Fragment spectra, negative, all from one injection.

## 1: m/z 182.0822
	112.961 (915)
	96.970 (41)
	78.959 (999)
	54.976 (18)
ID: The ion is C9H12NO3-. Another ion of the same compound would help confirm this. Much of the strong signal is not assigned to this ion. The spectrum may be mixed. RT = 378 s Collision energy 30.

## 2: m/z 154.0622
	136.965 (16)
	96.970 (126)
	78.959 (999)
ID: Tentative composition C6H8N3O2-. Much of the strong signal is not assigned to this ion. The spectrum may be mixed. RT = 379 s Collision energy 30.

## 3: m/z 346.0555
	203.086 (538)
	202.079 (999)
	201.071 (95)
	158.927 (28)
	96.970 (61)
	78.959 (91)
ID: Tentative composition C10H13N5O7P-. Much of the strong signal is not assigned to this ion. RT = 395 s Collision energy 30.

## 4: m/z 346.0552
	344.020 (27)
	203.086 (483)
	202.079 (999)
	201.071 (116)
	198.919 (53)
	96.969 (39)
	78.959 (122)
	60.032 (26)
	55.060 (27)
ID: Tentative composition C10H13N5O7P-. Much of the strong signal is not assigned to this ion. RT = 371 s Collision energy 30.

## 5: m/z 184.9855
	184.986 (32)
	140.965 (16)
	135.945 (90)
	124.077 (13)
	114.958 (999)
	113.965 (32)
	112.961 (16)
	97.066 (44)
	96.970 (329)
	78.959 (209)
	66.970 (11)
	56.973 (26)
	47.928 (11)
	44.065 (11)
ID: The ion is C3H6O7P-. Another ion of the same compound would help confirm this. The spectrum may be mixed. RT = 386 s Collision energy 30.

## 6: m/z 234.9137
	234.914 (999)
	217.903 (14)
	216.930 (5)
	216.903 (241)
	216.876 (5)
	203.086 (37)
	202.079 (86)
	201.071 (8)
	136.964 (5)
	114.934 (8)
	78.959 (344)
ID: Likely inorganic or metal-containing ion. Estimated probability 0.80. RT = 401 s Collision energy 30.

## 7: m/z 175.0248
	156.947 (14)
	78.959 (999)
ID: Tentative composition C6H7O6-. Much of the strong signal is not assigned to this ion. The spectrum may be mixed. RT = 396 s Collision energy 30.

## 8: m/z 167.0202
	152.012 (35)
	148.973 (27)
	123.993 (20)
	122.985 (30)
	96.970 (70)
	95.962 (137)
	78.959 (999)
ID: Likely inorganic or metal-containing ion. Estimated probability 0.80. The spectrum may be mixed. RT = 371 s Collision energy 30.

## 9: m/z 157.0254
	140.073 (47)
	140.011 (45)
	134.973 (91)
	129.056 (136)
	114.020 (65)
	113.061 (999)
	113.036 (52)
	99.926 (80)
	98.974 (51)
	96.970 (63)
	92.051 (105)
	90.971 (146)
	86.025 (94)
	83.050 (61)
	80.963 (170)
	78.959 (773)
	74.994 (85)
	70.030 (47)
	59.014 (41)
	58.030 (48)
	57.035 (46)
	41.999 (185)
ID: Tentative composition C5H5N2O4-. RT = 397 s Collision energy 30.

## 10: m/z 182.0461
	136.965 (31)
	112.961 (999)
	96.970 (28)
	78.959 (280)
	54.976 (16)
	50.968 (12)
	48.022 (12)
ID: Tentative composition C8H8NO4-. Another ion of the same compound would help confirm this. Much of the strong signal is not assigned to this ion. RT = 388 s Collision energy 30.

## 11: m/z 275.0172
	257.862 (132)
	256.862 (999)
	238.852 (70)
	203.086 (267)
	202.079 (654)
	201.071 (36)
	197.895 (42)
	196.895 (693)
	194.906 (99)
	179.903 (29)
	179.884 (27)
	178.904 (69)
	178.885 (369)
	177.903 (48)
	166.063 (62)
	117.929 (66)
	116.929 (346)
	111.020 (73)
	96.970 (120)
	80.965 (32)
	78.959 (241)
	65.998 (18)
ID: The ion is C6H12O10P-. Much of the strong signal is not assigned to this ion. The spectrum may be mixed. RT = 377 s Collision energy 30.

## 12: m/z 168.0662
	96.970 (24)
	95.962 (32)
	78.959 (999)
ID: Likely inorganic or metal-containing ion. A better scan would help confirm this. Estimated probability 0.76. The spectrum may be mixed. RT = 367 s Collision energy 30.

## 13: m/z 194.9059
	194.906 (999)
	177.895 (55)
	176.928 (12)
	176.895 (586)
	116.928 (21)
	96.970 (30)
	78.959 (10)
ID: Likely inorganic or metal-containing ion. Estimated probability 0.80. RT = 395 s Collision energy 30.

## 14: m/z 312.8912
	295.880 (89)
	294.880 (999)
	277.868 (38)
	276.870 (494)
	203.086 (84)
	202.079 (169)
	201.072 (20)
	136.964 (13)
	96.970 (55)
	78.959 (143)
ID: Likely inorganic or metal-containing ion. Estimated probability 0.80. RT = 395 s Collision energy 30.

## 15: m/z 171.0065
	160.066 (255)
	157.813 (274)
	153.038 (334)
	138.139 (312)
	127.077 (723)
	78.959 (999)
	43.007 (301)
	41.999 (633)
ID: [M-H]- of C3H9O6P; best candidate, uncertain: Glycerol 3-phosphate, O=P(O)(O)OCC(O)CO. Much of the strong signal is not assigned to this ion. The spectrum may be mixed. RT = 394 s Collision energy 30.

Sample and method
Instrument: Thermo Orbitrap Exploris 120
Preparation in this study: Cells scraped in cold 80% methanol, sonicated, dried under nitrogen, reconstituted; HILIC (BEH Amide) negative-mode Orbitrap Exploris 120, m/z 70-1050, MS2 HCD; pooled QC injected every 10 runs.
Run type: pooled QC
This injection: chromatography: HILIC; ACQUITY UPLC BEH Amide (150 x 2.1 mm, 1.7 μm); material: Tumor cells
Title: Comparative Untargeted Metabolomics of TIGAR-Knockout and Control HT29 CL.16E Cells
